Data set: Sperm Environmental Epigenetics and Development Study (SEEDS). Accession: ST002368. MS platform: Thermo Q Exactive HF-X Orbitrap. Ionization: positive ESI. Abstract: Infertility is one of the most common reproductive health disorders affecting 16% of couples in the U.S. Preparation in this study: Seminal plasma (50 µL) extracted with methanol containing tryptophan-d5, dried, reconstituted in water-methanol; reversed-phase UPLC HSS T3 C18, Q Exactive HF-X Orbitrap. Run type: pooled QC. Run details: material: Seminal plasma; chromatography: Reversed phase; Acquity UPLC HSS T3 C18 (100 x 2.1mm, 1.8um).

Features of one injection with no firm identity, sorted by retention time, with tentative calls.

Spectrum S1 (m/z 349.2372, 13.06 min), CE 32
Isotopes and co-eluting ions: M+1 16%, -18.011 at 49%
131.0861 183 C10H11+
159.1170 202 C12H15+
169.1019 251 C13H13+
213.1649 174 C16H21+
245.1909 172 C17H25O+
257.1908 216 C18H25O+ (loss of C3H8O3)
271.2064 263 C19H27O+ (loss of C2H6O3)
272.9819 369
273.1853 181 C18H25O2+ (loss of C3H8O2)
281.1901 312 C20H25O+ (loss of CH8O3)
289.2182 240
299.2011 999 C20H27O2+ (loss of CH6O2)
317.2129 387
331.2282 709 C21H31O3+ (loss of H2O)
What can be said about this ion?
[M+H-H2O]+ of C21H34O5; a weak lead is Prostaglandin E2 methyl ester, CCCCCC(O)C=CC1C(O)CC(=O)C1CC=CCCCC(=O)OC or something close to it. Estimated probability 0.67.
Chance of each structure for C21H34O5 [M+H-H2O]+: Prostaglandin E2 methyl ester, CCCCCC(O)C=CC1C(O)CC(=O)C1CC=CCCCC(=O)OC 0.35 | CCCCCC(O)C=CC1C(O)CC2OC(=CCCCC(=O)OC)CC21 0.04 | none of these 0.61

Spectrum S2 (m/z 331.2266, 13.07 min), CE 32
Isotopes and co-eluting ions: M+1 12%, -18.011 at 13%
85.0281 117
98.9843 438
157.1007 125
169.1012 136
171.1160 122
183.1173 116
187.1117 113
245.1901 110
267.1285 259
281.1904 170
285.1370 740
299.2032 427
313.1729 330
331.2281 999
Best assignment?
Ion formula C21H31O3+; adduct and structure open.

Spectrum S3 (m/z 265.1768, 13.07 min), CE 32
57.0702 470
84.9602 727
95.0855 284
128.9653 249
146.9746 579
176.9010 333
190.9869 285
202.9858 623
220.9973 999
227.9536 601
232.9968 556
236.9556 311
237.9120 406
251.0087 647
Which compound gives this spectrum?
Fragments with one fitting formula: 95.0855 C7H11+, 57.0702 C4H9+. Formula: undetermined. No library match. The spectrum may be mixed.

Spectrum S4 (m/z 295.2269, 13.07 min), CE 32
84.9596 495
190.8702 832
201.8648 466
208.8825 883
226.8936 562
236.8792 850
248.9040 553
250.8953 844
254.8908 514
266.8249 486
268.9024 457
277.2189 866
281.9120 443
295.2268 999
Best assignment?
Ion formula probably C18H31O3+. Much of the strong signal is not assigned to this ion. The spectrum may be mixed.

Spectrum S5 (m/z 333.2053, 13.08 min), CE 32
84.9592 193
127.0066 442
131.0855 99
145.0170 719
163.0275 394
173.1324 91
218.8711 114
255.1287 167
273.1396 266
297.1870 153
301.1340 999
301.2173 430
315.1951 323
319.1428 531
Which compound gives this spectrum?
Ion formula C20H29O4+; adduct and structure open. A better scan would help confirm this. Much of the strong signal is not assigned to this ion. The spectrum may be mixed.

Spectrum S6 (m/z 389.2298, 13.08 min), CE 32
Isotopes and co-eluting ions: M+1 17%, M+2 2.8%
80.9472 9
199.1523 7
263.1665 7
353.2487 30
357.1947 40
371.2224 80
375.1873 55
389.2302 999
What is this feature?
Ion formula C21H34NaO5+; adduct and structure open. A better scan would help confirm this.

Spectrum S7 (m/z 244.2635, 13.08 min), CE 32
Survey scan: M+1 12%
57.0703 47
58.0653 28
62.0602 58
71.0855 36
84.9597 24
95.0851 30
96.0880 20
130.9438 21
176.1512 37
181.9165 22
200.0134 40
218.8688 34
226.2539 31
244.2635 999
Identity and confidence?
C15H34NO+; most likely C15H33NO as [M+H]+. No structure assigned.

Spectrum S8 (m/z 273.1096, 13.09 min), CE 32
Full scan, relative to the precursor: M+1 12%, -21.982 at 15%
93.0702 373 C7H9+
105.0702 906 C8H9+
119.0856 619 C9H11+
133.0652 958 C9H9O+
147.0805 791 C10H11O+
147.1175 425 C11H15+
159.1170 650 C12H15+
161.1326 659 C12H17+
202.8734 352
203.1426 999
218.8685 543
220.8844 930
255.2125 580
273.1101 840 precursor
Best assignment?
Ion formula C14H18NaO4+; adduct and structure open. This ion alone may not settle the call. Estimated probability 0.98.

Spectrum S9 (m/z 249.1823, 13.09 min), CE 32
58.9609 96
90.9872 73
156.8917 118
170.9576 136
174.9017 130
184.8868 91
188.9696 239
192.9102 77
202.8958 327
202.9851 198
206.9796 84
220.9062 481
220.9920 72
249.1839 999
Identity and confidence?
Likely inorganic or metal-containing ion. Estimated probability 0.80. The spectrum may be mixed.

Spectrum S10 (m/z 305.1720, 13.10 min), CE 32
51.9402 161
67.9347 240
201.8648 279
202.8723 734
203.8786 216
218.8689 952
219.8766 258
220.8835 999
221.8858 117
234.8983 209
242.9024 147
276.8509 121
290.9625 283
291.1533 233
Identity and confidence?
Formula: undetermined. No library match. The spectrum may be mixed.

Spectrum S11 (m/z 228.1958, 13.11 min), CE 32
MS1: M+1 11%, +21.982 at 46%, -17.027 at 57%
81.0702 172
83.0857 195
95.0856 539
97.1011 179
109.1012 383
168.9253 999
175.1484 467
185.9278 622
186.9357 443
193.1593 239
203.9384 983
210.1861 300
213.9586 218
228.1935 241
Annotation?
Ion formula C13H26NO2+; adduct and structure open. Much of the strong signal is not assigned to this ion.

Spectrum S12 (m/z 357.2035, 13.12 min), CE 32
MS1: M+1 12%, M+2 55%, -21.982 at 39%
202.8732 7
231.1000 9 C12H16NaO3+
296.9543 8
339.1922 79 C20H28NaO3+ (loss of H2O)
357.2036 999 precursor
Which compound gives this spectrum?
Ion formula probably C20H30NaO4+. A better scan would help confirm this. Estimated probability 0.76.

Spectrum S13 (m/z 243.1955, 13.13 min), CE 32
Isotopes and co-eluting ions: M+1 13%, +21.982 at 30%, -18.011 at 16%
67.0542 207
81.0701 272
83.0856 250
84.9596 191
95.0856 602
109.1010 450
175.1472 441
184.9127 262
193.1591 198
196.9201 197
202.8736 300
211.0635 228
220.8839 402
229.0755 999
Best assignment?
Fragments with one fitting formula: 109.1010 C8H13+, 95.0856 C7H11+, 83.0856 C6H11+, 81.0701 C6H9+, 67.0542 C5H7+. Formula: undetermined. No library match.

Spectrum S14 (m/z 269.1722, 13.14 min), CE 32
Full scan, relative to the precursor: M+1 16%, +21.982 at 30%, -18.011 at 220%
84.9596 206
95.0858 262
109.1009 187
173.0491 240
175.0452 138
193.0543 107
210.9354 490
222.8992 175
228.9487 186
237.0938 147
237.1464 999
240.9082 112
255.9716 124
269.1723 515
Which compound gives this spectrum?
Precursor loses CH4O to 237.1464. Formula: undetermined. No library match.

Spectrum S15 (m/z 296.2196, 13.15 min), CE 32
60.0812 43 C3H10N+
85.0285 257 C4H5O2+
93.0706 42 C7H9+
105.0700 40 C8H9+
119.0865 45 C9H11+
131.0869 37
144.1031 46
159.1168 42 C12H15+
195.8768 38
213.8861 37
251.8676 41
281.9138 45
283.0332 69
296.2213 999 precursor
Annotation?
Ion formula probably C17H30NO3+. Estimated probability 0.72. The spectrum may be mixed.

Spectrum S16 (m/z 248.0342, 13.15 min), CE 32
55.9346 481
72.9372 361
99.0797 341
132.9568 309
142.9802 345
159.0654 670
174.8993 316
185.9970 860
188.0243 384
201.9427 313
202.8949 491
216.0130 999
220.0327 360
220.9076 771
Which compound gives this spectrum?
Likely inorganic or metal-containing ion. Estimated probability 0.80.

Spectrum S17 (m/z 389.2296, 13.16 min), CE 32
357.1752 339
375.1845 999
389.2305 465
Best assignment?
Ion formula C21H34NaO5+; adduct and structure open. A better scan would help confirm this. Much of the strong signal is not assigned to this ion. The spectrum may be mixed.

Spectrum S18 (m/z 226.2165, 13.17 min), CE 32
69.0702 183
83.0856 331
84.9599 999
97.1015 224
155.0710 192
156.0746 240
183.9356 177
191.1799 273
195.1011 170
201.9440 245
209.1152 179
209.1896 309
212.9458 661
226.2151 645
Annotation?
Precursor loses NH3 to 209.1896. Fragments with one fitting formula: 97.1015 C7H13+, 83.0856 C6H11+, 69.0702 C5H9+. Formula: undetermined. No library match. The spectrum may be mixed.

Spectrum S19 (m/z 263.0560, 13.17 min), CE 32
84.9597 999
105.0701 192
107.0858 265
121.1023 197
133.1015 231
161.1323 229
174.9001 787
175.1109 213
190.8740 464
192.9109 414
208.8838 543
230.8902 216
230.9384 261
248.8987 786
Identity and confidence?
Likely inorganic or metal-containing ion. Estimated probability 0.80. The spectrum may be mixed.

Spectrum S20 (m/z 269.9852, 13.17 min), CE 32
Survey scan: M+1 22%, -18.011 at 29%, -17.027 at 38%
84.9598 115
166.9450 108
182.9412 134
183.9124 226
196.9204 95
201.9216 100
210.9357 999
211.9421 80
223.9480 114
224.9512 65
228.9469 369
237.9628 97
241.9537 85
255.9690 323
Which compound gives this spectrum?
Likely inorganic or metal-containing ion. Estimated probability 0.80.

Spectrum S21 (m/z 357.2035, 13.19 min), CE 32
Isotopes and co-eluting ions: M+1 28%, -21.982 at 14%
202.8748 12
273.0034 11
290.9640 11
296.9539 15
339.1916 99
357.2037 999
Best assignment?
Ion formula probably C20H30NaO4+. A better scan would help confirm this.

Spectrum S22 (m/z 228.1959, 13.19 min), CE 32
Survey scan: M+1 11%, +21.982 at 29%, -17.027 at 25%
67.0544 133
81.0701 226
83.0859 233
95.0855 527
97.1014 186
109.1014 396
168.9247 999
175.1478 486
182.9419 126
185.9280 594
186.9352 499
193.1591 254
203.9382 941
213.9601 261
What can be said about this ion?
Ion formula C13H26NO2+; adduct and structure open. Much of the strong signal is not assigned to this ion.

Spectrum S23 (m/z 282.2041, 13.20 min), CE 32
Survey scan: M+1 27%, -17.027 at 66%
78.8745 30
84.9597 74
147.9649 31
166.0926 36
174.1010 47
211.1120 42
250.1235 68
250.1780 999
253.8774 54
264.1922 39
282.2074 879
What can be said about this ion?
Precursor loses CH4O to 250.1780. Ranked ion formulas (unconfirmed): C14H29NNaO3+ (score 0.09, explains 34%). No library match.

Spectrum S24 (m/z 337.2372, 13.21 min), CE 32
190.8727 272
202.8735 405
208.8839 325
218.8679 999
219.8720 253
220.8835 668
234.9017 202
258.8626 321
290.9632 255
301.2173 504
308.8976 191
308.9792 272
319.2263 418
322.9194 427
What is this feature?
Precursor loses H2O to 319.2263, 2 H2O to 301.2173. Formula: undetermined. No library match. The spectrum may be mixed.

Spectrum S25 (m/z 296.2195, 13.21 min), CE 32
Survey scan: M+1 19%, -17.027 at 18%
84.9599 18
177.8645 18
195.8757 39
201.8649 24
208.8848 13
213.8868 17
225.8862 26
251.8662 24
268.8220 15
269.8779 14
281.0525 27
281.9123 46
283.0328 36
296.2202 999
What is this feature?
Likely inorganic or metal-containing ion. Estimated probability 0.80.

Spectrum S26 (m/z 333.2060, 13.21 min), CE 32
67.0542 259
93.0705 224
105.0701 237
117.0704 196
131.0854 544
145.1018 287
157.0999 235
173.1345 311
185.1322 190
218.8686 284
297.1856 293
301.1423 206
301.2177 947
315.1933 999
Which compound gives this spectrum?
Ion formula C20H29O4+; adduct and structure open. The spectrum may be mixed.

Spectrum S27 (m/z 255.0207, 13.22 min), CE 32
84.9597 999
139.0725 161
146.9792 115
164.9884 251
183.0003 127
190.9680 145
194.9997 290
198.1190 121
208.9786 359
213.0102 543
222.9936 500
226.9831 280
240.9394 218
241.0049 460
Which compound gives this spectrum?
Probably not a sample metabolite as such: calcium adduct ion, CaC6H15O6S+. Estimated probability 0.57. The spectrum may be mixed.

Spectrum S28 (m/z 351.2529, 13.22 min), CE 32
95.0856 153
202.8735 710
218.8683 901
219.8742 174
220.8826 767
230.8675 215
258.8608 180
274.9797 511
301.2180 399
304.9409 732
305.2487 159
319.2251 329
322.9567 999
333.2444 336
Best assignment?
Ion formula C21H35O4+; adduct and structure open. A better scan would help confirm this. The spectrum may be mixed.

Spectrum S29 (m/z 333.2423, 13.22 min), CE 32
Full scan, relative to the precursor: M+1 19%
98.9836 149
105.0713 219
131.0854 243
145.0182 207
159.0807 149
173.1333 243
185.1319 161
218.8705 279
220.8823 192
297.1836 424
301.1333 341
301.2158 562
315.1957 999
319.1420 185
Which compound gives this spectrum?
Ion formula C21H33O3+; adduct and structure open. A better scan would help confirm this.
